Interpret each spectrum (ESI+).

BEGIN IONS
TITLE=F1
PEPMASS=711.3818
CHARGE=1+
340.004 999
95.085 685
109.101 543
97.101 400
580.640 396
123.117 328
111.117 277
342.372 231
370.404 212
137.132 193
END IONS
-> Small ions: 137.132 C10H17+, 123.117 C9H15+, 111.117 C8H15+, 109.101 C8H13+, 97.101 C7H13+, 95.085 C7H11+. It comes off at 3644 s.

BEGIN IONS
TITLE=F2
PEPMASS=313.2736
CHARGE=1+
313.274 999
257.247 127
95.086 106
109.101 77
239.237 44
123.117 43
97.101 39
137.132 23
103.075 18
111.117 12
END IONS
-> Probably MG 16:0, C19H38O4, as [M+H-H2O]+. It comes off at 3646 s.
Assigned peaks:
- 95.086 C7H11+
- 97.101 C7H13+
- 103.075 C5H11O2+
- 109.101 C8H13+
- 111.117 C8H15+
- 123.117 C9H15+
- 137.132 C10H17+
- 239.237 C16H31O+ loss of C3H6O2
- 257.247 C16H33O2+ loss of C3H4O
- 313.274 C19H37O3+ precursor

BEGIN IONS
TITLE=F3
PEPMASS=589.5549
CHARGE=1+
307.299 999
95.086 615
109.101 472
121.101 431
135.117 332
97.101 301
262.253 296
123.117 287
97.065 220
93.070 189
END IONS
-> Ion C39H73O3+, likely [M+H]+ of C39H72O3; structure open. It comes off at 3648 s.
Assigned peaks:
- 93.070 C7H9+
- 95.086 C7H11+
- 97.065 C6H9O+
- 97.101 C7H13+
- 109.101 C8H13+
- 121.101 C9H13+
- 123.117 C9H15+
- 135.117 C10H15+
- 307.299 C21H39O+

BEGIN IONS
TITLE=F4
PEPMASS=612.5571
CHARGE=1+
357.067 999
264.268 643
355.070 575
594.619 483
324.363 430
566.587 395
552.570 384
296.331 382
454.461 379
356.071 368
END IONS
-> Ion formula probably C37H74NO5+. A better scan would help confirm this. It comes off at 3654 s.
Assigned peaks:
- 264.268 C18H34N+
- 296.331 C20H42N+
- 324.363 C22H46N+
- 454.461 C29H60NO2+

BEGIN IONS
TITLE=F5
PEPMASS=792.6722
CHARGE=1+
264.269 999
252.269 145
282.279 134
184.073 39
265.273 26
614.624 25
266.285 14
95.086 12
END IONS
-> A weak lead: HexCer 42:2;O2, C48H91NO8, [M+H-H2O]+. It comes off at 3661 s.
Assigned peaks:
- 252.269 C17H34N+
- 264.269 C18H34N+
- 282.279 C18H36NO+

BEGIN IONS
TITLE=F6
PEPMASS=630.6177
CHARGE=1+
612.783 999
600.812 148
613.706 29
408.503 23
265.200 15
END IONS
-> Ion formula C42H80NO2+; adduct and structure open. A better scan would help confirm this. Some main peaks are unassigned, so the spectrum may be mixed. It comes off at 3665 s.

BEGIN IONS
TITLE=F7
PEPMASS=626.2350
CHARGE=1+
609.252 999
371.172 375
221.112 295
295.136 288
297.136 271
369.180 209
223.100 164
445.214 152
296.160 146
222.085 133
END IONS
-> Likely siloxane background ion. A better scan would help confirm this. It comes off at 3672 s.

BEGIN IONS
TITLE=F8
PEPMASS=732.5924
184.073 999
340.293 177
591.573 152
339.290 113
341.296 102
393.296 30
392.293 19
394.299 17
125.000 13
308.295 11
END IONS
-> Ion formula probably C41H83NO7P+. Likely class: Glycerophospholipids. It comes off at 3672 s.
Assigned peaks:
- 184.073 C5H15NO4P+
- 339.290 C21H39O3+
- 591.573 C39H75O3+

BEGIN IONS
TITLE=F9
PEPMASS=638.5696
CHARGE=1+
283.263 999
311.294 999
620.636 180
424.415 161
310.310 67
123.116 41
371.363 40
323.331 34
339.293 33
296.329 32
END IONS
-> Ion formula probably C39H76NO5+. A better scan would help confirm this. It comes off at 3680 s.
Assigned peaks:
- 123.116 C9H15+
- 283.263 C18H35O2+
- 310.310 C20H40NO+
- 311.294 C20H39O2+
- 424.415 C27H54NO2+

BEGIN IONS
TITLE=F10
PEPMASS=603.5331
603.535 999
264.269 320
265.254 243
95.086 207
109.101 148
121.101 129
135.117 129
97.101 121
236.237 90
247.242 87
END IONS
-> Ion formula C39H71O4+; adduct and structure open. Likely class: Glycerolipids. It comes off at 3684 s.
Assigned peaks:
- 95.086 C7H11+
- 97.101 C7H13+
- 109.101 C8H13+
- 121.101 C9H13+
- 135.117 C10H15+
- 247.242 C18H31+
- 265.254 C18H33O+
- 603.535 C39H71O4+ precursor

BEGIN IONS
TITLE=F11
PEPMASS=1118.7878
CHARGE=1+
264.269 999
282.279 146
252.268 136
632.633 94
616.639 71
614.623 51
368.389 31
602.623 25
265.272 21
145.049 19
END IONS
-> [M+H-H2O]+ of C60H113NO18; a weak lead is CCCCCCCCCCCCCC=CC(O)C(COC1OC(CO)C(OC2OC(CO)C(OC3OC(CO)C(O)C(O)C3O)C(O)C2O)C(O)C1O)NC(=O)CCCCCCCCCCCCCCCCCCCCCCC or something close to it. It comes off at 3684 s.
Ranked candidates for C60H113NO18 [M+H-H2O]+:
- 0.15 CCCCCCCCCCCCCC=CC(O)C(COC1OC(CO)C(OC2OC(CO)C(OC3OC(CO)C(O)C(O)C3O)C(O)C2O)C(O)C1O)NC(=O)CCCCCCCCCCCCCCCCCCCCCCC
- 0.07 CCCCCCCCCCCCCC=CC(O)C(COC1OC(CO)C(O)C(OC2OC(CO)C(O)C(O)C2O)C1OC1OC(CO)C(O)C(O)C1O)NC(=O)CCCCCCCCCCCCCCCCCCCCCCC
- 0.06 CCCCCCCCCCCCCC=CC(O)C(COC1OC(COC2OC(CO)C(OC3OC(CO)C(O)C(O)C3O)C(O)C2O)C(O)C(O)C1O)NC(=O)CCCCCCCCCCCCCCCCCCCCCCC
- 0.06 iGb3Cer d18:1/24:0, CCCCCCCCCCCCCC=CC(O)C(COC1OC(CO)C(OC2OC(CO)C(O)C(OC3OC(CO)C(O)C(O)C3O)C2O)C(O)C1O)NC(=O)CCCCCCCCCCCCCCCCCCCCCCC
- 0.66 not listed
Assigned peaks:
- 252.268 C17H34N+
- 264.269 C18H34N+
- 282.279 C18H36NO+
- 616.639 C42H82NO+
- 632.633 C42H82NO2+

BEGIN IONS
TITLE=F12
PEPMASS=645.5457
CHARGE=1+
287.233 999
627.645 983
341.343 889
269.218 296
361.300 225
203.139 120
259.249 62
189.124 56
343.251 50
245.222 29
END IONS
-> Ion formula C41H73O5+; adduct and structure open. A better scan would help confirm this. Some main peaks are unassigned, so the spectrum may be mixed. It comes off at 3688 s.

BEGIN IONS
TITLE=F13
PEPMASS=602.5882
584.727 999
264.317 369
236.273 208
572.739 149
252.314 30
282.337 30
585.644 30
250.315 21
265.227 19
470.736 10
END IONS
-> Likely inorganic or metal-containing ion. It comes off at 3690 s.

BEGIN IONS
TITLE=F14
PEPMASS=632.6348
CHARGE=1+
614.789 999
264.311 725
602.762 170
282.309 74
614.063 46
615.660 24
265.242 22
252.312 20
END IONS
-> Ion formula C42H82NO2+; adduct and structure open. A better scan would help confirm this. Some main peaks are unassigned, so the spectrum may be mixed. It comes off at 3692 s.

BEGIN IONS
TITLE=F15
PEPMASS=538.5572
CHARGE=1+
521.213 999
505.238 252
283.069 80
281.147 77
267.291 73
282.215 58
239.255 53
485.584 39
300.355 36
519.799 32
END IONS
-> Ion formula probably C35H72NO2+. A better scan would help confirm this. Some main peaks are unassigned, so the spectrum may be mixed. It comes off at 3693 s.

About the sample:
Source: Homo sapiens
Mass spectrometer: LTQ Orbitrap Velos
Sample: method: lipidomics LC-MS/MS, HSST3 column, positive mode; time: 48 h; material: primary lung fibroblasts; treatment: icMERS-CoV infection
Title: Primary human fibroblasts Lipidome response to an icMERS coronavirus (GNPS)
